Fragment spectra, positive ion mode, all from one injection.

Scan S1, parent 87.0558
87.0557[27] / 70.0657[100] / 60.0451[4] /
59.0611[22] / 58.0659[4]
Best ion formula, uncertain: C3H7N2O+. This spectrum alone may not be enough to confirm it. Eluted at 9.0 min.

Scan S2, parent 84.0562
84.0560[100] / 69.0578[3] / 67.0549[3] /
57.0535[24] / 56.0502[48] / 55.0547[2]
Fragments with one fitting formula: 67.0549 C5H7+, 56.0502 C3H6N+, 55.0547 C4H7+. No formula scored well. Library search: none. Eluted at 9.0 min.

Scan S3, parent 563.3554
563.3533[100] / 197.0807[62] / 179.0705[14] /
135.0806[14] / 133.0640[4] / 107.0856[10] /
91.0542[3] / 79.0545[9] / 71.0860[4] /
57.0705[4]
Fragments with one fitting formula: 107.0856 C8H11+, 79.0545 C6H7+, 71.0860 C5H11+, 57.0705 C4H9+. Tentative formulas, best first: C30H52NaO8+ (93% of fragment height); C32H51O8+ (90% of fragment height); C27H51N2O10+ (93% of fragment height). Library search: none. Eluted at 9.0 min.

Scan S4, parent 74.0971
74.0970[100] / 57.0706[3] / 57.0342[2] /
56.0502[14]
Ion formula C4H12N+; adduct and structure open. Eluted at 9.1 min.

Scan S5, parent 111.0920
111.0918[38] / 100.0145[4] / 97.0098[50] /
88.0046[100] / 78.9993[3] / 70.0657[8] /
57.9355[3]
Ion formula C6H11N2+; adduct and structure open. This scan alone may not settle the call. Much of the strong signal is not assigned to this ion. Eluted at 9.1 min.

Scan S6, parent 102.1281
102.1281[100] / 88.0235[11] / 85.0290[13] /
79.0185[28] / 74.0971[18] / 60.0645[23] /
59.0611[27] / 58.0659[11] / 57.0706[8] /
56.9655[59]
Best ion formula, uncertain: C6H16N+. Eluted at 9.1 min.

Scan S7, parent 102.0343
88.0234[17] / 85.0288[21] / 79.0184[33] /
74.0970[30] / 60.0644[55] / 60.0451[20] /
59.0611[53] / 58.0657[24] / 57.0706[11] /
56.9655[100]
No formula scored well. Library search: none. Eluted at 9.1 min.

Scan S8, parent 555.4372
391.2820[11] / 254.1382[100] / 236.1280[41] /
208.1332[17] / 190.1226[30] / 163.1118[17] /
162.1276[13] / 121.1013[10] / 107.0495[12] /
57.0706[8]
Best ion formula, uncertain: C31H59N2O6+. Eluted at 9.1 min.
Peak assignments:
m/z 57.0706 C4H9+
m/z 107.0495 C7H7O+
m/z 121.1013 C9H13+
m/z 162.1276 C11H16N+
m/z 163.1118 C11H15O+
m/z 190.1226 C12H16NO+
m/z 208.1332 C12H18NO2+
m/z 236.1280 C13H18NO3+
m/z 254.1382 C13H20NO4+
m/z 391.2820 C19H39N2O6+

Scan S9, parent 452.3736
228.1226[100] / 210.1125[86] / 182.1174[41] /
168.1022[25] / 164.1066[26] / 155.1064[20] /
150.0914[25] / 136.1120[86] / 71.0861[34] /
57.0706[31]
Best ion formula, uncertain: C27H50NO4+. Class: Fatty Acyls. Eluted at 9.1 min.
Peak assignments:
m/z 57.0706 C4H9+
m/z 71.0861 C5H11+
m/z 136.1120 C9H14N+
m/z 150.0914 C9H12NO+
m/z 155.1064 C9H15O2+
m/z 164.1066 C10H14NO+
m/z 168.1022 C9H14NO2+
m/z 182.1174 C10H16NO2+
m/z 210.1125 C11H16NO3+
m/z 228.1226 C11H18NO4+

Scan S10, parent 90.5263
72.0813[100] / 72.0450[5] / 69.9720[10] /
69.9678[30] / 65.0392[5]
No formula scored well. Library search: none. Eluted at 9.1 min.

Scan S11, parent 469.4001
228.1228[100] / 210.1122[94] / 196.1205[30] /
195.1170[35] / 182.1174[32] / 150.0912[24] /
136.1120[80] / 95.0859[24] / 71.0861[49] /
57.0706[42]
Best ion formula, uncertain: C27H53N2O4+. Eluted at 9.2 min.
Peak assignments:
m/z 57.0706 C4H9+
m/z 71.0861 C5H11+
m/z 95.0859 C7H11+
m/z 136.1120 C9H14N+
m/z 150.0912 C9H12NO+
m/z 182.1174 C10H16NO2+
m/z 195.1170 C15H15+
m/z 196.1205 C10H16N2O2+•
m/z 210.1122 C11H16NO3+
m/z 228.1228 C11H18NO4+

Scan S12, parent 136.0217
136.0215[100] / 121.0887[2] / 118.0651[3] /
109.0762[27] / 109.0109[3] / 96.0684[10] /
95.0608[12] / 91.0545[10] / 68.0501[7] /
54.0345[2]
Best ion formula, uncertain: C7H6NS+. This spectrum alone may not be enough to confirm it. Eluted at 9.2 min.

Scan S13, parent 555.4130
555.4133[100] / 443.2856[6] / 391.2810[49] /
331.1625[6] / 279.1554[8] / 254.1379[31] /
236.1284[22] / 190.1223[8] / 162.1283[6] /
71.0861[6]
Fragments with one fitting formula: 162.1283 C11H16N+, 71.0861 C5H11+. No formula scored well. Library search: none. Eluted at 9.2 min.

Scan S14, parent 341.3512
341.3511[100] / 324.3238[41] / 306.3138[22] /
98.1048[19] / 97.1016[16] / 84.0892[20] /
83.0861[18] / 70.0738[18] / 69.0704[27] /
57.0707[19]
Neutral losses: NH3 to 324.3238, H2O + NH3 to 306.3138. Fragments with one fitting formula: 97.1016 C7H13+, 83.0861 C6H11+, 69.0704 C5H9+, 57.0707 C4H9+. No formula scored well. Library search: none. Eluted at 9.2 min.

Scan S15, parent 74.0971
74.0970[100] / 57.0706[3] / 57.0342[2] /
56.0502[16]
Ion formula C4H12N+; adduct and structure open. Eluted at 9.2 min.

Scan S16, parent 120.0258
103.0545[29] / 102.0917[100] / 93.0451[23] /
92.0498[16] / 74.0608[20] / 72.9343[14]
No formula scored well. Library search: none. Eluted at 9.2 min.

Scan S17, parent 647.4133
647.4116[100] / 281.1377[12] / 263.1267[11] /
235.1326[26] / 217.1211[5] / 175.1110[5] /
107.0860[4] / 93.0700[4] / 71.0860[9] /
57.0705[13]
Best ion formula, uncertain: C35H60NaO9+. This scan alone may not settle the call. Eluted at 9.3 min.
Peak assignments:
m/z 57.0705 C4H9+
m/z 71.0860 C5H11+
m/z 93.0700 C7H9+
m/z 107.0860 C8H11+
m/z 217.1211 C12H18NaO2+
m/z 647.4116 C35H60NaO9+ precursor

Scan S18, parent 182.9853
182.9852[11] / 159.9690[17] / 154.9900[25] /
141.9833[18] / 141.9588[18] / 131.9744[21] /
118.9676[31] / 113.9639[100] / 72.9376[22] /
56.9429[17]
Likely iron adduct ion: FeC5H7N2O2+. Eluted at 9.3 min.

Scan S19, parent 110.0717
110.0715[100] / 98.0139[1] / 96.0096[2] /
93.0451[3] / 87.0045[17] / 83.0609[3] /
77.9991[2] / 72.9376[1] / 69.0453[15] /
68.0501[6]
Best ion formula, uncertain: C5H8N3+. Eluted at 9.3 min.
Peak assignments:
m/z 68.0501 C4H6N+
m/z 69.0453 C3H5N2+
m/z 83.0609 C4H7N2+
m/z 93.0451 C5H5N2+
m/z 110.0715 C5H8N3+ precursor

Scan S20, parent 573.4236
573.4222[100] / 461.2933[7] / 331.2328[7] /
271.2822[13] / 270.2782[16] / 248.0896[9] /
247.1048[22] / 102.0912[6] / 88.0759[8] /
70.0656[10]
Best ion formula, uncertain: C32H58N2NaO5+. This ion alone may not settle the call. Eluted at 9.3 min.
Peak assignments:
m/z 70.0656 C4H8N+
m/z 88.0759 C4H10NO+
m/z 102.0912 C5H12NO+
m/z 247.1048 C11H16N2NaO3+
m/z 248.0896 C11H15NNaO4+
m/z 270.2782 C17H36NO+
m/z 573.4222 C32H58N2NaO5+ precursor

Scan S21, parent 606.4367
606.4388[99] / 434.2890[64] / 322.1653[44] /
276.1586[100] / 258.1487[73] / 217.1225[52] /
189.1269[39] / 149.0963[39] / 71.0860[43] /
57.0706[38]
Tentative formulas, best first: C35H60NO7+ (100% of fragment height). Under C35H60NO7+: peaks explained: 434.2890 C25H40NO5+, 322.1653 C17H24NO5+, 276.1586 C16H22NO3+, 258.1487 C16H20NO2+, 217.1225 C14H17O2+, 189.1269 C13H17O+, 149.0963 C10H13O+, 71.0860 C5H11+, 57.0706 C4H9+. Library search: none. Eluted at 9.3 min.

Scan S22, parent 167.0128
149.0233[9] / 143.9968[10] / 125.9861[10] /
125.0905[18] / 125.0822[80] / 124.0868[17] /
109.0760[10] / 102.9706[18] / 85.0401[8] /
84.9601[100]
Likely inorganic or metal-containing ion. This scan alone may not settle the call. Eluted at 9.3 min.

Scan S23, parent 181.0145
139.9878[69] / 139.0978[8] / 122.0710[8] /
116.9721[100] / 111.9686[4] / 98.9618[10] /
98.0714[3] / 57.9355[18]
Likely inorganic or metal-containing ion. Eluted at 9.3 min.

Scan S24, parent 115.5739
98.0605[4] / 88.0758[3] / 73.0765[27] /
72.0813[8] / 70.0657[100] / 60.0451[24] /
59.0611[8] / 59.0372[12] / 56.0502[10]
No formula scored well. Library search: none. Eluted at 9.3 min.

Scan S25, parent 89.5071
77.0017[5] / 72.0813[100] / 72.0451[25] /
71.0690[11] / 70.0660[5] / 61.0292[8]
No formula scored well. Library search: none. Eluted at 9.3 min.

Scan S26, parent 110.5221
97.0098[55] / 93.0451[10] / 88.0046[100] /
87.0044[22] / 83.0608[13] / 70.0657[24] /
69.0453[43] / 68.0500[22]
No formula scored well. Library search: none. Eluted at 9.3 min.

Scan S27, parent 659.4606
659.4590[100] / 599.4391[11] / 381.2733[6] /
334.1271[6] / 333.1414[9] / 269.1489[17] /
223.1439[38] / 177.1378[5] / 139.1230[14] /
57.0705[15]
Best ion formula, uncertain: C36H64N2NaO7+. Eluted at 9.3 min.
Peak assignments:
m/z 57.0705 C4H9+
m/z 139.1230 C8H15N2+
m/z 599.4391 C34H60N2NaO5+
m/z 659.4590 C36H64N2NaO7+ precursor

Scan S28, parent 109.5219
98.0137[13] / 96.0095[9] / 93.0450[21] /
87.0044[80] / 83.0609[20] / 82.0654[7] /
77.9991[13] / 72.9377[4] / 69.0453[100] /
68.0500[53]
No formula scored well. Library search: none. Eluted at 9.4 min.

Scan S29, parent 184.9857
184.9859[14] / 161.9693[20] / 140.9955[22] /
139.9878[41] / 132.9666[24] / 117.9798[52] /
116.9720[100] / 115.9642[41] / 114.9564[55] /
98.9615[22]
Likely inorganic or metal-containing ion. Eluted at 9.4 min.

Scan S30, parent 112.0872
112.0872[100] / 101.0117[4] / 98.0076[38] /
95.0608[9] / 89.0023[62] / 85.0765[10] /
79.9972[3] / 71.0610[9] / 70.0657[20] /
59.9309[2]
Ion C5H10N3+, likely [M+H]+ of C5H9N3; structure open. Eluted at 9.4 min.

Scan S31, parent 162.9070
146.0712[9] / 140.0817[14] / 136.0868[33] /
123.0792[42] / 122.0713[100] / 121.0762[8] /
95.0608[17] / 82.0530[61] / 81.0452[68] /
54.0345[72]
No formula scored well. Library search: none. Eluted at 9.4 min.

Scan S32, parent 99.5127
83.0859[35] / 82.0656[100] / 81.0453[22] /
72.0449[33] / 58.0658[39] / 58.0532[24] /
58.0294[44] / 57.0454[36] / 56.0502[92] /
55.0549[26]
No formula scored well. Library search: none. Eluted at 9.4 min.

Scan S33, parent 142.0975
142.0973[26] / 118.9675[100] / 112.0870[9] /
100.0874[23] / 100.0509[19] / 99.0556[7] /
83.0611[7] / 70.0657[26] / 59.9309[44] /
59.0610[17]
Ion formula C6H12N3O+; adduct and structure open. Eluted at 9.4 min.

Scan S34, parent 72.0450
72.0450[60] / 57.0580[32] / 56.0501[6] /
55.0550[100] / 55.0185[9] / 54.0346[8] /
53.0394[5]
Ion formula C3H6NO+; adduct and structure open. This ion alone may not settle the call. Eluted at 9.4 min.

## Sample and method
Acquired on: Q Exactive Plus
Material: backyard soil
State: NC
Extract: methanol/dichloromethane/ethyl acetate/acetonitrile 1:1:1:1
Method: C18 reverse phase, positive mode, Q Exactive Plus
Setting: city: Wilmington
Dataset: Universtiy of Oklahoma USA soils 2019
